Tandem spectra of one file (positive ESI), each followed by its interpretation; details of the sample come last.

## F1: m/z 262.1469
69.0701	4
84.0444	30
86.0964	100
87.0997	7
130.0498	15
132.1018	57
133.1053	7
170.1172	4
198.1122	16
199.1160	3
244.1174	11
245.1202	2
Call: C11H21N2O5+; most likely C11H20N2O5 as [M+H]+. No structure assigned. The selected precursor is its M+1 isotope peak. Retention time: 1.0 min.

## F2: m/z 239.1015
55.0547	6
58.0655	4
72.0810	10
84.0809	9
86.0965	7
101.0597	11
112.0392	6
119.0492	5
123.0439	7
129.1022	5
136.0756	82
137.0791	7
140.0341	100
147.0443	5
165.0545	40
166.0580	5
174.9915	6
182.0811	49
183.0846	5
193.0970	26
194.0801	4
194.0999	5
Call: Assigned ions: 140.0341 C6H6NO3+, 136.0756 C8H10NO+. [M+H]+ of C11H14N2O4; probably Gly-Tyr, NCC(=O)NC(Cc1ccc(O)cc1)C(=O)O or a near isomer. Retention time: 0.4 min.
Possible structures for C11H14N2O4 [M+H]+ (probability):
- Gly-Tyr, NCC(=O)NC(Cc1ccc(O)cc1)C(=O)O: 0.88
- not listed: 0.12

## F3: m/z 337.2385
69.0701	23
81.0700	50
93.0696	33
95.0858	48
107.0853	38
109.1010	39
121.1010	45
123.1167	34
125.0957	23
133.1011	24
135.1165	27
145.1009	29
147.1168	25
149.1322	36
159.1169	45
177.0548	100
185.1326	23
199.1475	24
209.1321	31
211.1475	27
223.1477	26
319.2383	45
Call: Peaks explained: 177.0548 C10H9O3+, 159.1169 C12H15+, 95.0858 C7H11+, 81.0700 C6H9+. Best ion formula, uncertain: C20H33O4+. Retention time: 3.8 min.

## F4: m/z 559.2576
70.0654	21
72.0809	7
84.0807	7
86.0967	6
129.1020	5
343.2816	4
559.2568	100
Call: Low-mass fragments fit 84.0807 C5H10N+, 72.0809 C4H10N+, 70.0654 C4H8N+. Possible markers: 84.0807 (lysine or pipecolate immonium), 70.0654 (proline immonium). Retention time: 0.6 min.

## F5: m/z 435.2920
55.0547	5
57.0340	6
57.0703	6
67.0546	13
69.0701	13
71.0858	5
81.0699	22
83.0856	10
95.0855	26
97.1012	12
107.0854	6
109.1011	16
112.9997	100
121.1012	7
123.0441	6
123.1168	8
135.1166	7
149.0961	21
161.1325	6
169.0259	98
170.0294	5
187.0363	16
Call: Low-mass fragments fit 109.1011 C8H13+, 95.0855 C7H11+, 81.0699 C6H9+. Retention time: 5.2 min.

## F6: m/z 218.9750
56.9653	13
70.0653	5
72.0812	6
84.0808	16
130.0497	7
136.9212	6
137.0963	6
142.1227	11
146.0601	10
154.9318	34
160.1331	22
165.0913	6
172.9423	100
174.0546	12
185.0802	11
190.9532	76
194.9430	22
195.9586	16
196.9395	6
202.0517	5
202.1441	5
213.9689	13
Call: Reads as inorganic or metal-containing ion. Retention time: 0.7 min.

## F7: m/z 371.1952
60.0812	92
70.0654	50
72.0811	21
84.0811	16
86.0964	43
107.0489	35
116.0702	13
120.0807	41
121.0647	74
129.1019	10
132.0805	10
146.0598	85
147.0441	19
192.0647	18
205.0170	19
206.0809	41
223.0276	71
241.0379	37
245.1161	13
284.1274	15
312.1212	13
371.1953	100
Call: Main product ions: 206.0809 C11H12NO3+, 146.0598 C9H8NO+, 121.0647 C8H9O+, 86.0964 C5H12N+, 70.0654 C4H8N+, 60.0812 C3H10N+. C21H27N2O4+; most likely C21H27N2O4 as [M]+. No structure assigned. Retention time: 2.2 min.
Possible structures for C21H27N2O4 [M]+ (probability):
- C[N+](C)(C)C(Cc1ccc(O)cc1)C(=O)NC(Cc1ccccc1)C(=O)O (in silico): 0.22
- not listed: 0.78

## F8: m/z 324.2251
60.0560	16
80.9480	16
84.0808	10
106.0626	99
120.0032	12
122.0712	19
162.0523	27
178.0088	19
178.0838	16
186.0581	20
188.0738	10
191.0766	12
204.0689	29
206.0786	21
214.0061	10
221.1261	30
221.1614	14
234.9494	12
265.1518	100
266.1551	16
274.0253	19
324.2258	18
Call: Best ion formula, uncertain: C15H31N3NaO3+. This ion alone may not settle the call. Retention time: 0.3 min.

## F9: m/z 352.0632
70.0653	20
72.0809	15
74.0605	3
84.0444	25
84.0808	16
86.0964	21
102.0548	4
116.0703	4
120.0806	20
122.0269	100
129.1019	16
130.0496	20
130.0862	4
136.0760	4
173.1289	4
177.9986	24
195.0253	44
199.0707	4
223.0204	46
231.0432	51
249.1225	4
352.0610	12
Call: Candidate ion formulas, none certain: C11H18N3O6S2+ (score 0.11, explains 98%). Mass differences fit C5H7NO3 to 223.0204. Low-mass fragments fit 120.0806 C8H10N+, 86.0964 C5H12N+, 84.0444 C4H6NO+. Possible markers: 120.0806 (phenylalanine immonium), 86.0964 (leucine or isoleucine immonium), 84.0444 (glutamate or glutamine fragment). Retention time: 0.6 min.

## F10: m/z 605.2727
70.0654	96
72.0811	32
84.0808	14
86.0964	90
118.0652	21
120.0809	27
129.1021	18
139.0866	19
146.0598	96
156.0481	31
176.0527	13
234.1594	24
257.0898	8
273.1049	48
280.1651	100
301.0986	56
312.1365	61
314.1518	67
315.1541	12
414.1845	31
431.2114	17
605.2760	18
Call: Low-mass fragments fit 86.0964 C5H12N+, 72.0811 C4H10N+, 70.0654 C4H8N+. Possible markers: 86.0964 (leucine or isoleucine immonium), 70.0654 (proline immonium). Retention time: 2.4 min.

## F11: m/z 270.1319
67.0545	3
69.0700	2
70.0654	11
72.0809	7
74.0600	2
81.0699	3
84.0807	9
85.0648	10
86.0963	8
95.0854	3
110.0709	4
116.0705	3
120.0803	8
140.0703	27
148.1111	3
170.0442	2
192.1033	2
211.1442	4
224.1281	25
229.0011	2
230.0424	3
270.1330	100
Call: Fragments: 224.1281 C12H18NO3+, 140.0703 C7H10NO2+, 70.0654 C4H8N+. Best ion formula, uncertain: C13H20NO5+. Retention time: 0.7 min.

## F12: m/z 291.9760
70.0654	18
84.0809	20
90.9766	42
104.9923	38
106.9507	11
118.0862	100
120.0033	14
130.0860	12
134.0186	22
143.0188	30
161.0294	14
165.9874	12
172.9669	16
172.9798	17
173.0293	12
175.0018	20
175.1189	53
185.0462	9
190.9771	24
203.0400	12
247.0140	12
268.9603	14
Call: Low-mass fragments fit 84.0809 C5H10N+, 70.0654 C4H8N+. Possible markers: 84.0809 (lysine or pipecolate immonium), 70.0654 (proline immonium). Retention time: 0.2 min.

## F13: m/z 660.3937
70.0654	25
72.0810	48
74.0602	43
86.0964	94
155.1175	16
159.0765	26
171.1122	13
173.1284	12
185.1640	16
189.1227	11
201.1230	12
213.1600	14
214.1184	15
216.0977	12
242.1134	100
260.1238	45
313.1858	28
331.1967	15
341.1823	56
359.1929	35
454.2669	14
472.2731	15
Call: Best ion formula, uncertain: C29H54N7O10+. The call may need more than this one scan. Retention time: 2.6 min.

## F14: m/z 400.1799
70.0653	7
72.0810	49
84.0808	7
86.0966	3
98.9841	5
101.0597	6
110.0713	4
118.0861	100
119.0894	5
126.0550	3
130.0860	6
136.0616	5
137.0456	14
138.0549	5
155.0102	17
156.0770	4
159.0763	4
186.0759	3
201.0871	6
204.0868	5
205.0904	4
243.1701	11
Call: Best ion formula, uncertain: C15H30NO11+. This ion alone may not settle the call. Retention time: 0.3 min.

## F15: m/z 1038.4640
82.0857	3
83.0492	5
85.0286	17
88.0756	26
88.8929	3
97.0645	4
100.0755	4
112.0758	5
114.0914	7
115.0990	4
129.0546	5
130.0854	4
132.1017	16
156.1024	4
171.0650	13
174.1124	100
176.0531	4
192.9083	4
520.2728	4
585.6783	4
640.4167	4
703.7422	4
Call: Low-mass fragments fit 88.0756 C4H10NO+, 85.0286 C4H5O2+. Retention time: 1.5 min.

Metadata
Organism: Mus musculus
Instrument: Q Exactive
Preparation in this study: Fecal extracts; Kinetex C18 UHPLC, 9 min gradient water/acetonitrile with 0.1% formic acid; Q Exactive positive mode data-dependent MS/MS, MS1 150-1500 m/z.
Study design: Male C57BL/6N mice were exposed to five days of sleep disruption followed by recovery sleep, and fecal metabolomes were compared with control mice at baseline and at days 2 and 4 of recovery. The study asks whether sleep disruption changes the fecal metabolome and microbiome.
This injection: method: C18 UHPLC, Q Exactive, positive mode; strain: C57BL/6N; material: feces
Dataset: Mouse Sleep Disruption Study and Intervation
Keywords: Sleep Disruption
